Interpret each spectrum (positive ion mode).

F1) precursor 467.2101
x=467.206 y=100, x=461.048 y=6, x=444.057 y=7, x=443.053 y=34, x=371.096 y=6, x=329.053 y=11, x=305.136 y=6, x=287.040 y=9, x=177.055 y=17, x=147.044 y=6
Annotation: Ion formula C18H36NaO12+; adduct and structure open. This ion alone may not settle the call. RT 89 s.

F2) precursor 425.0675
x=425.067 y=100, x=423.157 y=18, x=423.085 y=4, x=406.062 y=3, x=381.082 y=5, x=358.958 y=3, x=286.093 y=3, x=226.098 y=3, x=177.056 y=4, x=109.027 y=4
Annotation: Ion formula C16H18NaO12+; adduct and structure open. This ion alone may not settle the call. RT 95 s.

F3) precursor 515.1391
x=513.159 y=22, x=353.088 y=87 C16H17O9+, x=335.081 y=25 C9H19O13+, x=305.062 y=17, x=293.062 y=49, x=275.063 y=23 C7H15O11+, x=247.063 y=18, x=245.047 y=19, x=217.048 y=100 C12H9O4+, x=191.031 y=17
Annotation: Ion formula C22H27O14+; adduct and structure open. A better scan would help confirm this. Confidence 0.91. RT 113 s.

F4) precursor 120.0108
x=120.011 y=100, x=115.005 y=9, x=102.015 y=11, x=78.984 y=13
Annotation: Tentative composition C3H6NO2S+. RT 127 s.

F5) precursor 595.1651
x=595.171 y=61 precursor, x=435.145 y=41, x=433.113 y=59 C21H21O10+, x=337.106 y=59 C20H17O5+, x=337.078 y=34 C12H17O11+, x=313.069 y=71 C17H13O6+, x=289.072 y=100 C15H13O6+, x=283.056 y=23, x=271.058 y=25 C15H11O5+, x=85.028 y=22 C4H5O2+
Annotation: Tentative composition C27H31O15+. Confidence 0.84. RT 136 s.

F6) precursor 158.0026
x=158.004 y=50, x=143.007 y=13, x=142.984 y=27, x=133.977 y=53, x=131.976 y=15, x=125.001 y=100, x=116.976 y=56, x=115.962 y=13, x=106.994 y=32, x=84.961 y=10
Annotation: Reads as inorganic or metal-containing ion. A better scan would help confirm this. Confidence 0.70. RT 158 s.

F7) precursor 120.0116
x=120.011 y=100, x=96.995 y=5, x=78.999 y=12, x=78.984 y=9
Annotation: Tentative composition C3H6NO2S+. RT 159 s.

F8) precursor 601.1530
x=601.153 y=100 precursor, x=599.308 y=15, x=598.653 y=10, x=579.178 y=12, x=433.112 y=13, x=363.036 y=19 C16H11O10+, x=345.030 y=18, x=331.101 y=11, x=272.061 y=12, x=271.059 y=44
Annotation: Tentative composition C27H30NaO14+. Confidence 0.84. RT 163 s.
Possible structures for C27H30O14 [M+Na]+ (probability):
  CC1OC(OCC2OC(Oc3cc(O)c4c(=O)c(O)c(-c5ccccc5)oc4c3)C(O)C(O)C2O)C(O)C(O)C1O, p=0.04
  O=c1cc(-c2ccc(O)cc2)oc2cc(OC3OC(CO)C(O)C(O)C3OC3OCC(O)(CCO)C3O)cc(O)c12, p=0.04
  CC1OC(OCC2OC(Oc3c(O)cc4oc(-c5ccccc5)cc(=O)c4c3O)C(O)C(O)C2O)C(O)C(O)C1O, p=0.03
  CC1OC(OCC2OC(Oc3ccc4oc(-c5ccc(O)cc5)cc(=O)c4c3O)C(O)C(O)C2O)C(O)C(O)C1O, p=0.03
  other, p=0.86

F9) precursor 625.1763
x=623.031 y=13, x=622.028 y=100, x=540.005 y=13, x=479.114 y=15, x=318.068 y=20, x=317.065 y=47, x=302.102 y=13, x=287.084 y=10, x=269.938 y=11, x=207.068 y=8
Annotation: Tentative composition C28H33O16+. Much of the strong signal is not assigned to this ion. RT 164 s.

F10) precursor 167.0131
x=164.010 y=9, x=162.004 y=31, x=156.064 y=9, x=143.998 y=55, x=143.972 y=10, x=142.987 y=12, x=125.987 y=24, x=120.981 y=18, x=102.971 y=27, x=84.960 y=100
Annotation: Reads as inorganic or metal-containing ion. Confidence 0.80. RT 196 s.

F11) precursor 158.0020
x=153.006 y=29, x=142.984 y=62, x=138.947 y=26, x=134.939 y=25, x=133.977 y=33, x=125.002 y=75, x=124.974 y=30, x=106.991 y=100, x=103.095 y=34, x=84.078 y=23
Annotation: Reads as inorganic or metal-containing ion. A better scan would help confirm this. Confidence 0.77. RT 276 s.

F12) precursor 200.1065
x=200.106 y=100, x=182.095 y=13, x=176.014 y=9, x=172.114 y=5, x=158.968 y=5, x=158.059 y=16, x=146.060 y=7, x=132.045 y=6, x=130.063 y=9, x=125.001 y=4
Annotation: Ion C13H14NO+, likely [M+H]+ of C13H13NO; structure open. RT 285 s.

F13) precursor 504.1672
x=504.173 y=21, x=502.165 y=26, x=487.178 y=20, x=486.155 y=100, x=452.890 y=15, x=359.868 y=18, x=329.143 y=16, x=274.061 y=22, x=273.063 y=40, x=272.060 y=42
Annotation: Precursor loses H2O to 486.155. RT 293 s.

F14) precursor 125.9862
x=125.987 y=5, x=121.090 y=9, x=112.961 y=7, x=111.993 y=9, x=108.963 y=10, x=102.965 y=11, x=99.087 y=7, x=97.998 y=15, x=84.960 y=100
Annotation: Reads as inorganic or metal-containing ion. A better scan would help confirm this. Confidence 0.78. RT 320 s.

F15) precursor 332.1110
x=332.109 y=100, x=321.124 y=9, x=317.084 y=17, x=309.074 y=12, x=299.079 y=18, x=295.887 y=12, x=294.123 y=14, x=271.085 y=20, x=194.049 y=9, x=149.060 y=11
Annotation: Ion formula C17H18NO6+; adduct and structure open. A better scan would help confirm this. RT 334 s.

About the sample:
Organism or sample type: Citrus sinensis
Acquired on: maXis 4G
Preparation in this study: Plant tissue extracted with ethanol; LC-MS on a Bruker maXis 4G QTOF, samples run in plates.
Hlb disease rating: 4
Genotype: rootstock: Sour Orange
Material: Leaf
Strain: Parson Brown
Health: Sick
Dataset: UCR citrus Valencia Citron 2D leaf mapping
